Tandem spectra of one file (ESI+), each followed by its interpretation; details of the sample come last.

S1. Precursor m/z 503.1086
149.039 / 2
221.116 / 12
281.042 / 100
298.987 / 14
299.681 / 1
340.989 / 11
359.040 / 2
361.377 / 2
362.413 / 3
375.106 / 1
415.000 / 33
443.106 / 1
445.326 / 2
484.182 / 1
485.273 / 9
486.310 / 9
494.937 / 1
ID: Likely siloxane background ion. This scan alone may not settle the call. (p = 0.93). Retention 1203 s.

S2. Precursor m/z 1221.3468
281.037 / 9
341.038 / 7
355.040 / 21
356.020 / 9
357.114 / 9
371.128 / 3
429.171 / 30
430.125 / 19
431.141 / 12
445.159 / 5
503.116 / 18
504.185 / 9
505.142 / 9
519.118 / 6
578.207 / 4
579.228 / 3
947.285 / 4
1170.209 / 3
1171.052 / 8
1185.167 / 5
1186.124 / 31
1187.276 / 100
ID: Best ion formula, uncertain: C62H61O26+. Much of the strong signal is not assigned to this ion. Retention 1328 s.

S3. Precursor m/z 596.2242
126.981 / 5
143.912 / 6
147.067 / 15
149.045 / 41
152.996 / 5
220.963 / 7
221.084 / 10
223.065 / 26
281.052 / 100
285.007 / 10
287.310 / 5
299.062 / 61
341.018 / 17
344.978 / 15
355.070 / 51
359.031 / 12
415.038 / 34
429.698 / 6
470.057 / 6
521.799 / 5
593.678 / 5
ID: Low-mass fragments fit 149.045 C5H9O5+, 147.067 C7H7N4+. Retention 791 s.

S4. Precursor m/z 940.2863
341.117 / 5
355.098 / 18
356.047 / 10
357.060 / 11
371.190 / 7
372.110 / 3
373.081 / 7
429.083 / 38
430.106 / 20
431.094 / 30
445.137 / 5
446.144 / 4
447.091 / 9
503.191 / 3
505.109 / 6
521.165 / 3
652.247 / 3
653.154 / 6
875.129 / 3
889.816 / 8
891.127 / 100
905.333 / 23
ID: Likely siloxane background ion. This scan alone may not settle the call. (p = 0.93). Retention 1214 s.

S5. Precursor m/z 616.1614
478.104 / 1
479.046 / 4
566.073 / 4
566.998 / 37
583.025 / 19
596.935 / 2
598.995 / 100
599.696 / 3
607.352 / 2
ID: Likely siloxane background ion. This scan alone may not settle the call. (p = 0.93). Retention 844 s.

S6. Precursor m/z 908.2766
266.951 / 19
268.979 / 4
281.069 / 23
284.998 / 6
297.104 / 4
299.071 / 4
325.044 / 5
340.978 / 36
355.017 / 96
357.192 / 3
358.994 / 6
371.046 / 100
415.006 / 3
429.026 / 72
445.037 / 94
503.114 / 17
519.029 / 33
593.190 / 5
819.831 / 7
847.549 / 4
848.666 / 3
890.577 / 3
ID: Likely siloxane background ion. This scan alone may not settle the call. (p = 0.93). Retention 1310 s.

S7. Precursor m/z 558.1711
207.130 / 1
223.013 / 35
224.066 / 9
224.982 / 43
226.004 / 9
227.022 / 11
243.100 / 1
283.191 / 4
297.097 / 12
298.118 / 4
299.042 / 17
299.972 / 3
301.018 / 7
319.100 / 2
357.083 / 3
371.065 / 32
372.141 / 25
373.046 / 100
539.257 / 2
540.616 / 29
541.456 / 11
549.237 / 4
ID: Likely siloxane background ion. This scan alone may not settle the call. (p = 0.93). Retention 671 s.

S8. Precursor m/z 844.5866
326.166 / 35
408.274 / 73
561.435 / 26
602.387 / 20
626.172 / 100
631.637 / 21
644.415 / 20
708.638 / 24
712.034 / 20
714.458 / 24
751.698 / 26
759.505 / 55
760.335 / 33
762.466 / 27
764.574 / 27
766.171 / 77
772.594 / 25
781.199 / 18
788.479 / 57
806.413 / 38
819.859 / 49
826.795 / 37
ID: Best ion formula, uncertain: C49H83NO8P+. Retention 853 s.

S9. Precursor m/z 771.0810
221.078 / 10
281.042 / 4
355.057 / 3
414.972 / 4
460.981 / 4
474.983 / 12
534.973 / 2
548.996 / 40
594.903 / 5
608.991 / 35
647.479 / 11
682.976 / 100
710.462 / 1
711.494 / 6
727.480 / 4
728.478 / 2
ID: Likely siloxane background ion. This scan alone may not settle the call. (p = 0.93). Retention 1167 s.

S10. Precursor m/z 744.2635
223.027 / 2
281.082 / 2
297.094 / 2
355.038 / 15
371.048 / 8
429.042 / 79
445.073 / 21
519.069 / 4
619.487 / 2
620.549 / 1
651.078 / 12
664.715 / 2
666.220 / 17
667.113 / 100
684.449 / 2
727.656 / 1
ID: Likely siloxane background ion. This scan alone may not settle the call. (p = 0.93). Retention 1036 s.

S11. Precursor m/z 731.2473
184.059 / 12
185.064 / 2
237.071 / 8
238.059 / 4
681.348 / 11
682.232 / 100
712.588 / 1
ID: Formula candidates: C26H43N4O20+ (82% of fragment height). Retention 1110 s.

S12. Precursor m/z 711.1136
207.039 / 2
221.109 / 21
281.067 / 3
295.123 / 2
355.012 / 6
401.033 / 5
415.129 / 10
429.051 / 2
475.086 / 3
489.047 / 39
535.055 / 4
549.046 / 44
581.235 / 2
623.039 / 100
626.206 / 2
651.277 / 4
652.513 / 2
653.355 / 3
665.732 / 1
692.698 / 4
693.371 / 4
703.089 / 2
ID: Likely siloxane background ion. This scan alone may not settle the call. (p = 0.93). Retention 882 s.

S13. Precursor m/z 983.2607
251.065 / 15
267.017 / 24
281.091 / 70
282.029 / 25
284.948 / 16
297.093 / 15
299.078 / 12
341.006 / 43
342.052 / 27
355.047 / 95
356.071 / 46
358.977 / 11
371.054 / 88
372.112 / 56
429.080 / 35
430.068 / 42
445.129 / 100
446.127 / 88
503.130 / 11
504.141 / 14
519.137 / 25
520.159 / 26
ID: Likely siloxane background ion. This scan alone may not settle the call. (p = 0.93). Retention 1313 s.

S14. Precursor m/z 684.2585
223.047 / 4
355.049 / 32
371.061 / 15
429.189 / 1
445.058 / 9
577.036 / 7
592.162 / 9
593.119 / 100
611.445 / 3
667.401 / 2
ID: Likely siloxane background ion. This scan alone may not settle the call. (p = 0.93). Retention 985 s.

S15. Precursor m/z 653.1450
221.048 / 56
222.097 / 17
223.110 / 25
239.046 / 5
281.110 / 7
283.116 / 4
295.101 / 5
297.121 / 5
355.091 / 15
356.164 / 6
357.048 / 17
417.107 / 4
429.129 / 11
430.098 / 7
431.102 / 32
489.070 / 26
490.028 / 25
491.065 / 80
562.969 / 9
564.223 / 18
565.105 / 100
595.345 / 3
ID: Likely siloxane background ion. This scan alone may not settle the call. (p = 0.93). Retention 1039 s.

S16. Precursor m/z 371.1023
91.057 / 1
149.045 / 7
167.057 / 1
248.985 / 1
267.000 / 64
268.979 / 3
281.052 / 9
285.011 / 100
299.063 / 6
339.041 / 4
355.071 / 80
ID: Likely siloxane background ion. This scan alone may not settle the call. (p = 0.93). Retention 825 s.

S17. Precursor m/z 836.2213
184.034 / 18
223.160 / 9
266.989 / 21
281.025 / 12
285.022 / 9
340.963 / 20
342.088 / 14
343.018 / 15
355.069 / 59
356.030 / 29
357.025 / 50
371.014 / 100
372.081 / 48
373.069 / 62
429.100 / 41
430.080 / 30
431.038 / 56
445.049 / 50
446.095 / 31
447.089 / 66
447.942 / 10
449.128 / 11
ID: Likely siloxane background ion. This scan alone may not settle the call. (p = 0.93). Retention 1169 s.

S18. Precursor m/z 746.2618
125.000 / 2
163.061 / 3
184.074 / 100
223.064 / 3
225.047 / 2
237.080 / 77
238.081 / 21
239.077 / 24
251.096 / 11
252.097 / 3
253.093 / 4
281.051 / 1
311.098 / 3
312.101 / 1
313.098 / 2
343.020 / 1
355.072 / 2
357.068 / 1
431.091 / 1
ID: Formula candidates: C27H50NNaO19P+ (100% of fragment height). Retention 1174 s.

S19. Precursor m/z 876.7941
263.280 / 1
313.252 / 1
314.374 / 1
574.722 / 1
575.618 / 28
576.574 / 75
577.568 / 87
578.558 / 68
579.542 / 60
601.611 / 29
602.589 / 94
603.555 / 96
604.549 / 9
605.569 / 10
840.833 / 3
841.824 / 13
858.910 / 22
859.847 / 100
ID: Best ion formula, uncertain: C55H104NO6+. What was isolated is the M+2 isotope of that ion. Retention 1654 s.

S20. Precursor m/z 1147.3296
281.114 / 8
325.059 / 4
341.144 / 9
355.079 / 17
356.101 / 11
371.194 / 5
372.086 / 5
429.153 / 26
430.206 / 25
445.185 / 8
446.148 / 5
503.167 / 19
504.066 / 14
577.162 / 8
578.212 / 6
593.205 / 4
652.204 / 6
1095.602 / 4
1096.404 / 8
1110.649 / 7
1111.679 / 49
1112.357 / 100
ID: Best ion formula, uncertain: C54H60NaO26+. Much of the strong signal is not assigned to this ion. Retention 1280 s.

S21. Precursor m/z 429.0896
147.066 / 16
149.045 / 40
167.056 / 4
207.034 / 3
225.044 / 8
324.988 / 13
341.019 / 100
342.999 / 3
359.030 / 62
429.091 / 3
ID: Likely siloxane background ion. (p = 0.95). Retention 1101 s.

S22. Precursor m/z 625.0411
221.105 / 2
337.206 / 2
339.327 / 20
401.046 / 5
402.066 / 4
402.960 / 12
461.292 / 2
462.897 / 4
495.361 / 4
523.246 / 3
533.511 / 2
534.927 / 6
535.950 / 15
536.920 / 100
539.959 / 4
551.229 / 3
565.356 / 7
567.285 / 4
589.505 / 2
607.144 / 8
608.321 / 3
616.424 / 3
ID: Likely inorganic or metal-containing ion. This scan alone may not settle the call. (p = 0.78). Retention 887 s.

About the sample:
Source: Homo sapiens
MS platform: LTQ Velos ETD
Method: lipidomics LC-MS/MS positive mode
Clinical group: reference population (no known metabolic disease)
Material: cerebrospinal fluid
Title: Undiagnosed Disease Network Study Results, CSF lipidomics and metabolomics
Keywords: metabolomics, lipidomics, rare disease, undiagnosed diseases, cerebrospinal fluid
